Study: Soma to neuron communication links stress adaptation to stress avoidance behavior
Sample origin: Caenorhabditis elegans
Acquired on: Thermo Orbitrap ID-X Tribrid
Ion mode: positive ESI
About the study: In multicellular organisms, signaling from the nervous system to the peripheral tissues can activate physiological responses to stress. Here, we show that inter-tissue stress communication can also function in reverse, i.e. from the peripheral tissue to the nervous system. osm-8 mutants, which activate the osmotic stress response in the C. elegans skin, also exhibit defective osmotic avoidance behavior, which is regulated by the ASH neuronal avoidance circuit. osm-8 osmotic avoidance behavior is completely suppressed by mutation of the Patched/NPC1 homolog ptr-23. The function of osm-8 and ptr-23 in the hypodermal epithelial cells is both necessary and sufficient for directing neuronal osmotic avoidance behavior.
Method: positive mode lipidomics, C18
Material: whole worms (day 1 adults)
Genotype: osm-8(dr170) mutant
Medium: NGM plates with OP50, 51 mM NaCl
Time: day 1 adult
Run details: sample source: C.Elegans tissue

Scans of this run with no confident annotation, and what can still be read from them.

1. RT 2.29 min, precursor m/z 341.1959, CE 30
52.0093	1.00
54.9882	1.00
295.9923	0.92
Tentative composition C18H29O6+. A better scan would help confirm this. The spectrum may be mixed.

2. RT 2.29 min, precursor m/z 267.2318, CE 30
109.1011	0.58 C8H13+
123.0805	1.00 C8H11O+
137.1329	0.77 C10H17+
147.8595	0.48
169.0860	0.74
190.9861	0.48
Tentative composition C17H31O2+. Estimated probability 0.83. The spectrum may be mixed.
Possible structures for C17H30O2 [M+H]+ (probability): 14% COC1CCCC(C2(C)C3CCC(C3)C2(C)C)C1O; 10% COC1CC(C2CC3CCC2(C)C3(C)C)CCC1O; 6% COC1CCCCC1(O)C1CC2CCC1(C)C2(C)C; 70% something else

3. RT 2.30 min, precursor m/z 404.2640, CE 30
63.0880	0.29
84.8826	0.30
88.1121	1.00 C5H14N+
123.0798	0.33 C8H11O+
157.0860	0.36 C8H13O3+
Tentative composition C20H38NO7+. A better scan would help confirm this. Estimated probability 0.86.

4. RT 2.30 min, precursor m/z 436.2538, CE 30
53.0086	0.66
88.1121	0.93 C5H14N+
97.0645	0.71 C6H9O+
99.0442	1.00 C5H7O2+
123.1172	0.93 C9H15+
195.8343	0.64
Tentative composition C20H38NO9+. Another ion of the same compound would help confirm this. Estimated probability 0.64.

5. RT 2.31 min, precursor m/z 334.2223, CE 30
69.0697	0.33 C5H9+
95.0854	0.41 C7H11+
97.0649	1.00 C6H9O+
101.0599	0.68 C5H9O2+
109.0650	0.25 C7H9O+
111.0435	0.36 C6H7O2+
111.0803	0.41 C7H11O+
113.0595	0.78 C6H9O2+
115.0748	0.35 C6H11O2+
123.0806	0.28 C8H11O+
131.0705	0.24 C6H11O3+
159.1566	0.23
169.0853	0.39 C9H13O3+
Likely formula C16H28O6 ([M+NH4]+, ion C16H32NO6+). Estimated probability 0.75. The spectrum may be mixed.

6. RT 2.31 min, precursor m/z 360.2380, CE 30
88.1120	1.00 C5H14N+
97.0644	0.35 C6H9O+
113.0602	0.44 C6H9O2+
115.0757	0.35 C6H11O2+
146.8266	0.38
217.1493	0.36
310.7326	0.35
Tentative composition C18H34NO6+. A better scan would help confirm this. Estimated probability 0.88. The spectrum may be mixed.

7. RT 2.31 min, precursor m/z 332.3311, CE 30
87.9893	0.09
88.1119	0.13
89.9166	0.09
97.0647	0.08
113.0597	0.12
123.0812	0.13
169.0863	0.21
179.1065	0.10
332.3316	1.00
The ion is C23H42N+. A better scan would help confirm this. The spectrum may be mixed.

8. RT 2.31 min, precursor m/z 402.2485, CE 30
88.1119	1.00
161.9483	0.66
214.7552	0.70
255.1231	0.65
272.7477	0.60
Tentative composition C20H36NO7+. Another ion of the same compound would help confirm this. Much of the strong signal is not assigned to this ion. The spectrum may be mixed.

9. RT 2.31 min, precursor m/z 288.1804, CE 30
60.0443	0.42 C2H6NO+
83.0856	0.11 C6H11+
88.0756	0.23 C4H10NO+
93.8833	0.10
95.0849	0.11 C7H11+
99.0443	0.12 C5H7O2+
106.0863	0.58 C4H12NO2+
123.1181	0.10
128.9359	0.09
222.1419	0.08
227.1994	0.14
270.2788	1.00
Tentative composition C14H26NO5+. A better scan would help confirm this. Estimated probability 0.74. The spectrum may be mixed.

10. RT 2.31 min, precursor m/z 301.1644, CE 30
97.0648	1.00 C6H9O+
115.8443	0.79
Tentative composition C15H25O6+. Another ion of the same compound would help confirm this. Estimated probability 0.85. The spectrum may be mixed.

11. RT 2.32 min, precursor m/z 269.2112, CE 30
69.0697	0.69 C5H9+
77.9750	0.60
95.0855	0.71 C7H11+
109.1012	0.69 C8H13+
123.1168	0.76 C9H15+
137.1326	0.83 C10H17+
165.0900	1.00
181.0842	0.55
The ion is C16H29O3+. A better scan would help confirm this. Estimated probability 0.97. The spectrum may be mixed.

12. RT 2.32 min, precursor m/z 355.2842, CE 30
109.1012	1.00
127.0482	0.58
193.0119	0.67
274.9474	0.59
Tentative composition C21H39O4+. A better scan would help confirm this. Much of the strong signal is not assigned to this ion. The spectrum may be mixed.

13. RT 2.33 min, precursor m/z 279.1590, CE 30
57.0698	0.03
149.0233	1.00 C8H5O3+
Likely formula C16H22O4 ([M+H]+, ion C16H23O4+). Likely class: Benzene and substituted derivatives. Estimated probability 0.81.
Possible structures for C16H22O4 [M+H]+ (probability): 32% Dibutyl phthalate, CCCCOC(=O)c1ccccc1C(=O)OCCCC; 7% Butyl isobutyl phthalate, CCCCOC(=O)c1ccccc1C(=O)OCC(C)C; 6% Octyl hydrogen phthalate, CCCCCCCCOC(=O)c1ccccc1C(=O)O; 4% Diisobutyl phthalate, CC(C)COC(=O)c1ccccc1C(=O)OCC(C)C; 51% something else

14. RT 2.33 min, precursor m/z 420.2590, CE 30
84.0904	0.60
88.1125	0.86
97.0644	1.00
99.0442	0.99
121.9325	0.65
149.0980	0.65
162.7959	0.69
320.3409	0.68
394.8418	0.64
Tentative composition C20H38NO8+. A better scan would help confirm this. Much of the strong signal is not assigned to this ion.

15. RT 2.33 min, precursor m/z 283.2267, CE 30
53.9635	0.67
95.0854	0.65 C7H11+
109.1009	0.97 C8H13+
123.0804	1.00 C8H11O+
Tentative composition C17H31O3+. Estimated probability 0.82. The spectrum may be mixed.
Possible structures for C17H30O3 [M+H]+ (probability): 9% ethyl (E)-3,7-dimethyl-9-(oxolan-2-yl)non-2-enoate, CCOC(=O)C=C(C)CCCC(C)CCC1CCCO1; 4% CCOC(C)OC(C(=O)C1CC=C(C)CC1)C(C)(C)C; 3% 1,2-dihydroxyheptadec-16-yn-4-one, C#CCCCCCCCCCCCC(=O)CC(O)CO; 84% something else

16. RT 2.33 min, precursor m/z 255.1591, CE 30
107.0854	0.58 C8H11+
111.0439	1.00 C6H7O2+
121.0998	0.54
123.0802	0.61 C8H11O+
179.1076	0.57
Tentative composition C14H23O4+. Estimated probability 0.82. The spectrum may be mixed.

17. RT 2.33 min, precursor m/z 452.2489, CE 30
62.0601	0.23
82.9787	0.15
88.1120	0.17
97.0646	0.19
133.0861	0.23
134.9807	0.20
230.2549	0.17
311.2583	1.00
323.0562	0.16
Candidate ion formulas, none certain: C20H38NO10+ 0.84. Under C20H38NO10+: main product ions: 311.2583 C19H35O3+, 133.0861 C6H13O3+, 97.0646 C6H9O+. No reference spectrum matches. The spectrum may be mixed.

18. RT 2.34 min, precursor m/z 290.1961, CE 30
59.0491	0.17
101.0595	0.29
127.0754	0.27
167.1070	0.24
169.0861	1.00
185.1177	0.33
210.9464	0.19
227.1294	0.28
Likely formula C14H24O5 ([M+NH4]+, ion C14H28NO5+). Much of the strong signal is not assigned to this ion. The spectrum may be mixed.

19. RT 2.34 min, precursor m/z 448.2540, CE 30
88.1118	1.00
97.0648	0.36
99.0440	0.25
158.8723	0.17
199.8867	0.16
Candidate ion formulas, none certain: C21H38NO9+ 0.78. Under C21H38NO9+: fragment formulas: 99.0440 C5H7O2+, 97.0648 C6H9O+. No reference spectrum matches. The spectrum may be mixed.

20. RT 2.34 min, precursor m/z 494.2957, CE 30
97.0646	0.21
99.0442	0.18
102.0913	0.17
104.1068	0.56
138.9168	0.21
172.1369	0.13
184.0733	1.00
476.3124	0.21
By mass alone: 104.1068 C5H14NO+, 102.0913 C5H12NO+, 99.0442 C5H7O2+, 97.0646 C6H9O+. Often a marker: 104.1068 (choline); isomers are possible. Formula: undetermined. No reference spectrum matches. The spectrum may be mixed.

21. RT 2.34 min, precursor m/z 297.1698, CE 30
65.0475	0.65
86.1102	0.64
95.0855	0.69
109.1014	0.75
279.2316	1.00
Tentative composition C16H25O5+. Another ion of the same compound would help confirm this. The spectrum may be mixed.

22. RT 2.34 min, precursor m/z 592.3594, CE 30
119.0854	0.04
133.0652	0.06 C9H9O+
173.1146	0.03
184.0731	1.00 C5H15NO4P+
236.1944	0.03
258.8896	0.03
389.2057	0.03
477.3767	0.03
592.3680	0.05
A weak lead: PS 23:0, C29H56NO10P, [M+H-H2O]+. A better scan would help confirm this. Estimated probability 0.66.

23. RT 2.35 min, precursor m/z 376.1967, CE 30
59.0602	0.50
88.1120	1.00 C5H14N+
97.0648	0.54 C6H9O+
99.0440	0.91 C5H7O2+
113.0609	0.43
123.0801	0.41 C8H11O+
153.1969	0.42
157.0856	0.41 C8H13O3+
259.2657	0.38
334.7304	0.63
Tentative composition C17H30NO8+. Estimated probability 0.62. The spectrum may be mixed.

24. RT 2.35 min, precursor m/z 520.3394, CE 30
86.0962	0.02
88.1118	0.02
123.1166	0.03
184.0733	1.00 C5H15NO4P+
216.1227	0.04
306.1702	0.02
Probably LPC 18:2, C26H50NO7P, as [M+H]+. Estimated probability 0.82.

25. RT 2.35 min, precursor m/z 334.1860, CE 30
57.0336	0.27 C3H5O+
97.0645	1.00 C6H9O+
101.0592	0.47 C5H9O2+
109.0649	0.23 C7H9O+
113.0597	0.52 C6H9O2+
115.0753	0.30 C6H11O2+
131.0706	0.36 C6H11O3+
169.0866	0.34 C9H13O3+
206.2596	0.22
228.8438	0.18
243.0054	0.22
269.0826	0.18
Likely formula C15H24O7 ([M+NH4]+, ion C15H28NO7+). Estimated probability 0.77.

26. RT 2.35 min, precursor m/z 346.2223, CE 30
78.0206	0.64
88.1122	0.76 C5H14N+
99.0438	1.00 C5H7O2+
127.9657	0.71
The ion is C17H32NO6+. A better scan would help confirm this. Estimated probability 0.92.

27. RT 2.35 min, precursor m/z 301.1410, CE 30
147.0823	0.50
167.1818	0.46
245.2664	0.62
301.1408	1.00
The ion is C16H22NaO4+. Another ion of the same compound would help confirm this. The spectrum may be mixed.

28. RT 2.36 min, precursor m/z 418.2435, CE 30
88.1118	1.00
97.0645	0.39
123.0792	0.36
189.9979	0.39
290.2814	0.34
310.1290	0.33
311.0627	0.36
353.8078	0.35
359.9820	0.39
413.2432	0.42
Tentative composition C20H36NO8+. A better scan would help confirm this. Much of the strong signal is not assigned to this ion. The spectrum may be mixed.

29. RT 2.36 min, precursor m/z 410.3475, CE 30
57.0698	0.55 C4H9+
71.0855	0.48 C5H11+
85.1012	1.00 C6H13+
89.0595	0.73
99.0443	0.32 C5H7O2+
123.0808	0.29 C8H11O+
282.7716	0.25
407.0015	0.28
Likely formula C21H44O6 ([M+NH4]+, ion C21H48NO6+). Likely class: Organooxygen compounds. Estimated probability 0.73. The spectrum may be mixed.
Possible structures for C21H44O6 [M+NH4]+ (probability): 30% 2-[2-[2-[2-(2-undecoxyethoxy)ethoxy]ethoxy]ethoxy]ethanol, CCCCCCCCCCCOCCOCCOCCOCCOCCO; 5% CCC(C)CCCCCCCOCCOCCOCCOCCOCCO; 65% something else
